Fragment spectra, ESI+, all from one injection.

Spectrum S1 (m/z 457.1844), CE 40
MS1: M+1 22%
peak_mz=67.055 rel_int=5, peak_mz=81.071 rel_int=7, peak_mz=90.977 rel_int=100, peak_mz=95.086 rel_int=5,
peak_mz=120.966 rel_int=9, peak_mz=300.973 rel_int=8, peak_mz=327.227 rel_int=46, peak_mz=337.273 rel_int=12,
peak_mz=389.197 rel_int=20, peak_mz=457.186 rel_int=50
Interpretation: Low-mass fragments fit 81.071 C6H9+, 67.055 C5H7+. Formula: undetermined. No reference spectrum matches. Observed at 10.6 min.

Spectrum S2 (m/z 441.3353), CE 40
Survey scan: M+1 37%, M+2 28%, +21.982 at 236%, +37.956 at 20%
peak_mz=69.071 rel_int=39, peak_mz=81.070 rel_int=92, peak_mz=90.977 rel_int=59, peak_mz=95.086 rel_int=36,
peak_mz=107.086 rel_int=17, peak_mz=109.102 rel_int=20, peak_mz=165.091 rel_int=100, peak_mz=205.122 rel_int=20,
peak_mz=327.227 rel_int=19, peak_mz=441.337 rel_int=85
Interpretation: Likely formula C29H44O3 ([M+H]+, ion C29H45O3+). (p = 0.78). Observed at 10.6 min.
Annotated peaks: 69.071: C5H9+ | 81.070: C6H9+ | 95.086: C7H11+ | 107.086: C8H11+ | 109.102: C8H13+ | 165.091: C10H13O2+ | 205.122: C13H17O2+ | 441.337: C29H45O3+ (precursor)
Chance of each structure for C29H44O3 [M+H]+: Vatiquinone, CC(C)=CCCC(C)=CCCC(C)=CCCC(C)(O)CCC1=C(C)C(=O)C(C)=C(C)C1=O (0.41) | 13'-hydroxy-alpha-tocotrienol, CC(=CCCC(C)=CCCC(C)=CCCC1(C)CCc2c(C)c(O)c(C)c(C)c2O1)CO (0.13) | CC(C)=CCCC(C)=CCCC(C)=CCCC1(C)CCc2c(CO)c(O)c(C)c(C)c2O1 (0.06) | something else (0.40)

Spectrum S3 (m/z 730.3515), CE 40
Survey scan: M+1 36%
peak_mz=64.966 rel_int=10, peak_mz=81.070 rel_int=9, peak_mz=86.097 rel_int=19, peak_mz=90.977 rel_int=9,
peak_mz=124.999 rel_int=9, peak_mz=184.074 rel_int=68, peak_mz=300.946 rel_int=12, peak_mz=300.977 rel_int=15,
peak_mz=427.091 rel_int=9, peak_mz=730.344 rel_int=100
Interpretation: Low-mass fragments fit 86.097 C5H12N+, 81.070 C6H9+. Formula: undetermined. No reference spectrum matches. Observed at 10.6 min.

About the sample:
Organism: Triticum aestivum
Instrument: Thermo Q Exactive HF-X Orbitrap
Extract: 80% methanol
Method: positive polarity, C18
Material: grain
Strain: Zhoumai 22
This injection: sample source: wheat grains; cultivar: ZM22
Study: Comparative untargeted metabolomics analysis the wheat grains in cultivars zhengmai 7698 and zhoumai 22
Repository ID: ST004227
